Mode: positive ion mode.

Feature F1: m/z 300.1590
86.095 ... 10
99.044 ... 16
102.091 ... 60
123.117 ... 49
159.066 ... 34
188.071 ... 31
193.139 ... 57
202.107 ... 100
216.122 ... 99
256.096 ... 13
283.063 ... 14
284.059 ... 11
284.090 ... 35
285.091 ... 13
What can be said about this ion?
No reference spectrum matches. No confident formula. By mass alone: 123.117 C9H15+. Observed at 2.6 min.

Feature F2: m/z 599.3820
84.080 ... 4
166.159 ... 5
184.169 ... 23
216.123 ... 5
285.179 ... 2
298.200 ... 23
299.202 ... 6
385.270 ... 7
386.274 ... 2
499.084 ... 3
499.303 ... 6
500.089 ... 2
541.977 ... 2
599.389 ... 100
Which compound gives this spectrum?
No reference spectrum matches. No confident formula. By mass alone: 166.159 C11H20N+, 84.080 C5H10N+. Commonly read as 84.080 (lysine or pipecolate immonium), though other structures fit. Observed at 2.6 min.

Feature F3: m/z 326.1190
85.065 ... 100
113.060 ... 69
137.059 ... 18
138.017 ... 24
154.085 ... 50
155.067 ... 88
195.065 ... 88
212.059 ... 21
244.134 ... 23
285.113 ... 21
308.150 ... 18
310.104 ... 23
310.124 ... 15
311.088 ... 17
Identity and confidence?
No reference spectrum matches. No confident formula. By mass alone: 113.060 C6H9O2+, 85.065 C5H9O+. Observed at 2.7 min.

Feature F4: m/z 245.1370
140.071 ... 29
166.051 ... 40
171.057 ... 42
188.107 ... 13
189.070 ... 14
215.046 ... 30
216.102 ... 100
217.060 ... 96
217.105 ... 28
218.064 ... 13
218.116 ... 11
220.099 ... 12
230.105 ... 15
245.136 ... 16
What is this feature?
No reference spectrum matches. No confident formula. Observed at 2.6 min.

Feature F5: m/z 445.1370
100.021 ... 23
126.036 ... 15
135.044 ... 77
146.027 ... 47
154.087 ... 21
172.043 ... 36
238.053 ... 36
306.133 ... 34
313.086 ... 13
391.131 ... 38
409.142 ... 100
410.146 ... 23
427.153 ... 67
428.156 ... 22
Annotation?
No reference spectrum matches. No confident formula. By mass alone: 154.087 C8H12NO2+. Observed at 2.7 min.

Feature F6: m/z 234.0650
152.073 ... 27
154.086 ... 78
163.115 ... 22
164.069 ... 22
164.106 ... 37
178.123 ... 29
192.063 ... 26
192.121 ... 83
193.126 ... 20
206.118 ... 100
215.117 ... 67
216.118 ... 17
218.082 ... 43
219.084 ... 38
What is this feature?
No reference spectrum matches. No confident formula. Observed at 2.6 min.

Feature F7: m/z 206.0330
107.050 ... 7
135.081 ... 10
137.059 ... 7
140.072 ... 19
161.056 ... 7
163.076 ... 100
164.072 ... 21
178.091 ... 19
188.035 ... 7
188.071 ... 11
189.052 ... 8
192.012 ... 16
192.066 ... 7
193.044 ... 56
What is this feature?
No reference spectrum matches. No confident formula. Observed at 2.5 min.

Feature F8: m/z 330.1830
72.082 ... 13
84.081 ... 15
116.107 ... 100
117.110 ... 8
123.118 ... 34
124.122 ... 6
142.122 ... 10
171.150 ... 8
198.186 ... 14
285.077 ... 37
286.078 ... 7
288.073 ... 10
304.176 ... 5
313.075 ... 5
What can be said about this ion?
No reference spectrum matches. No confident formula. By mass alone: 171.150 C9H19N2O+, 123.118 C9H15+, 116.107 C6H14NO+, 84.081 C5H10N+, 72.082 C4H10N+. Observed at 2.6 min.

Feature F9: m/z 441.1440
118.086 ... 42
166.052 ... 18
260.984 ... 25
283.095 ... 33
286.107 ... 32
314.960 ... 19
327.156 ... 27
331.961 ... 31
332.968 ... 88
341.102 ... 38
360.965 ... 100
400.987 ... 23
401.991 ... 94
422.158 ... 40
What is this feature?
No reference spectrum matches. No confident formula. By mass alone: 118.086 C5H12NO2+. Observed at 2.5 min.

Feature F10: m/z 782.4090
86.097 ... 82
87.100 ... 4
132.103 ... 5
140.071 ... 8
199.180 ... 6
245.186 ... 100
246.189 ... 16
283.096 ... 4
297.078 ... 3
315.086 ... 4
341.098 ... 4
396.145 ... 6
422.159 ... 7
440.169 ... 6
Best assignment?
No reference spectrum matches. No confident formula. By mass alone: 140.071 C7H10NO2+, 86.097 C5H12N+. Commonly read as 86.097 (leucine or isoleucine immonium), though other structures fit. Observed at 2.5 min.

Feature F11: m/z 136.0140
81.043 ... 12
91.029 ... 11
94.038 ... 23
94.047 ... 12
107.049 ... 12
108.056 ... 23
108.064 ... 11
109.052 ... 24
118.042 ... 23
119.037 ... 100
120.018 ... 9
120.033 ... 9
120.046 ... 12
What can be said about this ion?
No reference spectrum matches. No confident formula. Observed at 2.6 min.

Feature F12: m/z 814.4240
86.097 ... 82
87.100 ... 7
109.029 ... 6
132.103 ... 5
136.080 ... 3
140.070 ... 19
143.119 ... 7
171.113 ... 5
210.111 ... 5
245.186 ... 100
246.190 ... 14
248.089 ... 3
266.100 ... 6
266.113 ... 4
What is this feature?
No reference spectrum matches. No confident formula. By mass alone: 171.113 C8H15N2O2+, 86.097 C5H12N+. Commonly read as 86.097 (leucine or isoleucine immonium), though other structures fit. Observed at 2.5 min.

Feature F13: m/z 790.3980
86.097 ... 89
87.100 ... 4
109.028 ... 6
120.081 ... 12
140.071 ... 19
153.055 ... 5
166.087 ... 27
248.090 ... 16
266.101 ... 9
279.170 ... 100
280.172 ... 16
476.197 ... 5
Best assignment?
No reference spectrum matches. No confident formula. By mass alone: 120.081 C8H10N+, 86.097 C5H12N+. Commonly read as 86.097 (leucine or isoleucine immonium), though other structures fit. Observed at 2.7 min.

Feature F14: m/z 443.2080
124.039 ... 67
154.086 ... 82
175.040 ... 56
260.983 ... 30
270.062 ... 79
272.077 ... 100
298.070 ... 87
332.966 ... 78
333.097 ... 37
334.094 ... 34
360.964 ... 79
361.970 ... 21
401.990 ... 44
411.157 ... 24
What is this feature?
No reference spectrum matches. No confident formula. Observed at 2.6 min.

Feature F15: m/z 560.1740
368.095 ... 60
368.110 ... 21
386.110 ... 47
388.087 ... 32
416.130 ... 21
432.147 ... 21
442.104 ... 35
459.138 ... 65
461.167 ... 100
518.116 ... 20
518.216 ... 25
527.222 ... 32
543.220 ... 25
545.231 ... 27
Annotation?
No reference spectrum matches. Ranked ion formulas (unconfirmed): C22H30N3O14+ (score 0.10, explains 69%). Observed at 2.6 min.

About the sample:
Sample origin: Lecanicillium psalliotae
MS platform: Xevo TQ MS
Study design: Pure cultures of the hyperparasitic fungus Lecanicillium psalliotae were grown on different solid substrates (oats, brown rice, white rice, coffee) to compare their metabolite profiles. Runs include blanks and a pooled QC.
Sample metadata: strain: H35; medium: brown rice
Data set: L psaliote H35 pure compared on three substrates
